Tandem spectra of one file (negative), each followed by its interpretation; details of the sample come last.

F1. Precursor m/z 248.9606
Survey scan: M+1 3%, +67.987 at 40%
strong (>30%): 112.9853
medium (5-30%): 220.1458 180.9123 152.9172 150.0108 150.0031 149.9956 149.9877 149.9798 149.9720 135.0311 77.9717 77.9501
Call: Likely inorganic or metal-containing ion. Observed at 4.7 min. Collision energy 35.

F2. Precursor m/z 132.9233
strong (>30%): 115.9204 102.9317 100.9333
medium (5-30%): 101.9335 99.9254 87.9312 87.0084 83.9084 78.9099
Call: Likely inorganic or metal-containing ion. Observed at 4.7 min. Collision energy 35.

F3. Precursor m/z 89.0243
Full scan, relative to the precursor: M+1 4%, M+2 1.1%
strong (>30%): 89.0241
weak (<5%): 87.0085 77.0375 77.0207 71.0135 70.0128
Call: Tentative composition C3H5O3-. Observed at 4.7 min. Collision energy 35.

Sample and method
Source: Homo sapiens
Instrument: Thermo Fusion Tribrid Orbitrap
Material: colon biopsy
Clinical group: non-IBD control
Treatment: none (non-IBD control)
Sample metadata: chromatography: Reversed phase; ACQUITY UPLC CSH C18 (100 x 1 mm, 1.7 um); sample source: Biopsy; factor: Control
Data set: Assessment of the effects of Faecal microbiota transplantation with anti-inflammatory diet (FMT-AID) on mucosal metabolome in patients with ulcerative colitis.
